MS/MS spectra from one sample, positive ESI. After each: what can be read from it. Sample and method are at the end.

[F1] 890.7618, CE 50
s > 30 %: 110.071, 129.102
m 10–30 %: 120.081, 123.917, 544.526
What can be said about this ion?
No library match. No confident formula. The spectrum may be mixed. Retention 15.6 min.

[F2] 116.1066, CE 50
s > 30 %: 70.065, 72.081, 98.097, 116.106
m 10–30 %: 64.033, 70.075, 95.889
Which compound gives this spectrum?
Ion formula C6H14NO+; adduct and structure open. This scan alone may not settle the call. Retention 15.6 min.
Assigned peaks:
116.106 precursor
98.097 C6H12N+ (H2O lost)
72.081 C4H10N+ (C2H4O lost)
70.065 C4H8N+ (C2H6O lost)

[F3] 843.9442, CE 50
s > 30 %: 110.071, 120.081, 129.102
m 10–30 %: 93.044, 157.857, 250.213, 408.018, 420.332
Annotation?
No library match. No confident formula. The spectrum may be mixed. Retention 15.7 min.

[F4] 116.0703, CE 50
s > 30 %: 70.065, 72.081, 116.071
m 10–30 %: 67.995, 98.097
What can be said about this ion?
C5H10NO2+; most likely C5H9NO2 as [M+H]+. No structure assigned. Class: Carboxylic acids and derivatives. The spectrum may be mixed. Retention 15.7 min.
Assigned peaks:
116.071 precursor
72.081 C4H10N+ (CO2 lost)
70.065 C4H8N+ (CH2O2 lost)

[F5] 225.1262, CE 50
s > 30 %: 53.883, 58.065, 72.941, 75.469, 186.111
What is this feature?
Ion formula C8H21N2O3S+; adduct and structure open. This scan alone may not settle the call. Some main peaks are unassigned, so the spectrum may be mixed. Retention 15.8 min.

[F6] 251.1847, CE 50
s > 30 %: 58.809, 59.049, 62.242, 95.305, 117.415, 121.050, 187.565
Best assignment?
Ion formula probably C12H27O5+. This scan alone may not settle the call. Some main peaks are unassigned, so the spectrum may be mixed. Retention 15.8 min.

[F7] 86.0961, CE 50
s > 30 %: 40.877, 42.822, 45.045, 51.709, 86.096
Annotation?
Ion formula C5H12N+; adduct and structure open. This scan alone may not settle the call. Some main peaks are unassigned, so the spectrum may be mixed. Retention 15.8 min.

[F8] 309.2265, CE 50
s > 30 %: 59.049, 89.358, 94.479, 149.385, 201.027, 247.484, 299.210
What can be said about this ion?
Ion formula C15H33O6+; adduct and structure open. This scan alone may not settle the call. Some main peaks are unassigned, so the spectrum may be mixed. Retention 15.8 min.

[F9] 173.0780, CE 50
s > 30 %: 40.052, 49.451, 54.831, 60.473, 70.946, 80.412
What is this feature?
Ion formula C6H14NaO4+; adduct and structure open. This ion alone may not settle the call. Some main peaks are unassigned, so the spectrum may be mixed. The spectrum may be mixed. Retention 15.8 min.

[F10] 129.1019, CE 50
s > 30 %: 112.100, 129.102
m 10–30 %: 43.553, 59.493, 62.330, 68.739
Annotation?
Ion formula C6H13N2O+; adduct and structure open. This scan alone may not settle the call. Retention 15.8 min.

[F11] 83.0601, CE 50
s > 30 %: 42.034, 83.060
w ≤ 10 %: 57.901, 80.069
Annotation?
Ion formula probably C4H7N2+. Retention 15.8 min.
Assigned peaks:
83.060 precursor
42.034 C2H4N+ (C2H3N lost)

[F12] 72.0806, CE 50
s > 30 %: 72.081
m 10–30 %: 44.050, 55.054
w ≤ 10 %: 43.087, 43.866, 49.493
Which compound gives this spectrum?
C4H10N+; most likely C4H9N as [M+H]+. No structure assigned. Retention 15.8 min.
Chance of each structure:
Pyrrolidine, C1CCNC1 as [M+H]+ (0.22)
1-aminobutan-2-ol, CCC(O)CN as [M+H-H2O]+ (0.03)
not listed (0.75)
Assigned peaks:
72.081 precursor
55.054 C4H7+ (NH3 lost)
44.050 C2H6N+ (C2H4 lost)

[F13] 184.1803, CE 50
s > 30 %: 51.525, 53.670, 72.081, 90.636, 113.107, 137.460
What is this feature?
Ion formula C10H22N3+; adduct and structure open. Some main peaks are unassigned, so the spectrum may be mixed. Retention 15.8 min.

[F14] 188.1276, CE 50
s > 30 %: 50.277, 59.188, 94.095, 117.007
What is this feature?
Ion formula probably C9H18NO3+. This ion alone may not settle the call. Some main peaks are unassigned, so the spectrum may be mixed. Retention 15.8 min.

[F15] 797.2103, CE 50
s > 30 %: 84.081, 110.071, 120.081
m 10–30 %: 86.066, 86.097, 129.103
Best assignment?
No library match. No confident formula. The spectrum may be mixed. Retention 15.8 min.

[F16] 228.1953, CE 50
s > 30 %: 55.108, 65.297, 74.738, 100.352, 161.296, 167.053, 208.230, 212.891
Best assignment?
Ion formula probably C13H26NO2+. Some main peaks are unassigned, so the spectrum may be mixed. Retention 15.8 min.

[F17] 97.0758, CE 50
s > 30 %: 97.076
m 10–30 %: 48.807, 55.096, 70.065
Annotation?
Ion formula C5H9N2+; adduct and structure open. This ion alone may not settle the call. Retention 15.8 min.

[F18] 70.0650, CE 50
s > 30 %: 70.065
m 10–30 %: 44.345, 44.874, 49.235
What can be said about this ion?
Ion formula C4H8N+; adduct and structure open. May be an in-source fragment. Retention 15.8 min.

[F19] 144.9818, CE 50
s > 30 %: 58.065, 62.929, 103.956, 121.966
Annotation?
Reads as inorganic or metal-containing ion. The spectrum may be mixed. Retention 15.8 min.

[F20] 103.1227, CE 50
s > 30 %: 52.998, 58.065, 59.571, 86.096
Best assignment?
C5H15N2+; most likely C5H14N2 as [M+H]+. No structure assigned. Class: Organonitrogen compounds. Retention 15.8 min.
Chance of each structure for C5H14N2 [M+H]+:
Dimethylaminopropylamine, CN(C)CCCN (0.25)
N-Isopropylethylenediamine, CC(C)NCCN (0.09)
2-N'-ethylpropane-2,2-diamine, CCNC(C)(C)N (0.06)
2-methylbutane-1,1-diamine, CCC(C)C(N)N (0.06)
not listed (0.54)
Assigned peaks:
86.096 C5H12N+ (NH3 lost)
58.065 C3H8N+ (C2H7N lost)

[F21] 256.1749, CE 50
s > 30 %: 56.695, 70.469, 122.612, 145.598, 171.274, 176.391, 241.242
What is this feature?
Ion formula C10H26NO6+; adduct and structure open. This ion alone may not settle the call. Some main peaks are unassigned, so the spectrum may be mixed. Retention 15.8 min.

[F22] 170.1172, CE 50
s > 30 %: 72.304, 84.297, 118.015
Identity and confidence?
Ion formula C9H16NO2+; adduct and structure open. This scan alone may not settle the call. Some main peaks are unassigned, so the spectrum may be mixed. Retention 15.8 min.

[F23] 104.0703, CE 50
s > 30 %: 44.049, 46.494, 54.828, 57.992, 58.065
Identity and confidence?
C4H10NO2+; most likely C4H9NO2 as [M+H]+. No structure assigned. Retention 15.8 min.
Chance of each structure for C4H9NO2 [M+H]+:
Dimethylglycine, CN(C)CC(=O)O (0.26)
Methyl L-alaninate, COC(=O)C(C)N (0.05)
N-Ethylglycine, CCNCC(=O)O (0.05)
not listed (0.64)
Assigned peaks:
58.065 C3H8N+ (CH2O2 lost)
44.049 C2H6N+ (C2H4O2 lost)

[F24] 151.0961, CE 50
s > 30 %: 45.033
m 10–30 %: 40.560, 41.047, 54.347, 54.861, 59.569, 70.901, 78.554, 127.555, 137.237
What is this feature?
Ion formula C6H15O4+; adduct and structure open. Some main peaks are unassigned, so the spectrum may be mixed. Retention 15.8 min.

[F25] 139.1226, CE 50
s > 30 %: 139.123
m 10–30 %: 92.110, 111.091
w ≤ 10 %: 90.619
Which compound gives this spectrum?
Ion formula C8H15N2+; adduct and structure open. This scan alone may not settle the call. Retention 15.8 min.

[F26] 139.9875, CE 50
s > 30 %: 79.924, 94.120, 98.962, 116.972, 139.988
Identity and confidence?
Reads as inorganic or metal-containing ion. Retention 15.8 min.

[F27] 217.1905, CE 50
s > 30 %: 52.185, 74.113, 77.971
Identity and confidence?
Ion formula probably C11H25N2O2+. This ion alone may not settle the call. Some main peaks are unassigned, so the spectrum may be mixed. The spectrum may be mixed. Retention 15.8 min.

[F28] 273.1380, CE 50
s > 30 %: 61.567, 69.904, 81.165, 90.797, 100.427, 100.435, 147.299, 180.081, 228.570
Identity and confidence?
Ion formula C19H17N2+; adduct and structure open. This scan alone may not settle the call. Some main peaks are unassigned, so the spectrum may be mixed. The spectrum may be mixed. Retention 15.8 min.

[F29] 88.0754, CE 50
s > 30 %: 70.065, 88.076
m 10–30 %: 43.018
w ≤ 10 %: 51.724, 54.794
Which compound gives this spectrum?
C4H10NO+; most likely C4H9NO as [M+H]+. No structure assigned. Retention 15.8 min.
Chance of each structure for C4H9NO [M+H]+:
Dimethylacetamide, CC(=O)N(C)C (0.12)
3-aminobutan-2-one, CC(=O)C(C)N (0.07)
pyrrolidin-3-ol, OC1CCNC1 (0.04)
2-(1-Aziridinyl)ethanol, OCCN1CC1 (0.03)
not listed (0.74)
Assigned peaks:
88.076 precursor
70.065 C4H8N+ (H2O lost)
43.018 C2H3O+ (C2H7N lost)

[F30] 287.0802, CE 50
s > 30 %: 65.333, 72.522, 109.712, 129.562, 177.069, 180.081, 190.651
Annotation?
Ion formula probably C9H21O6P2+. This scan alone may not settle the call. Some main peaks are unassigned, so the spectrum may be mixed. Retention 15.8 min.

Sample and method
Acquired on: Thermo Orbitrap Exploris 240
Run details: run type: blank
Title: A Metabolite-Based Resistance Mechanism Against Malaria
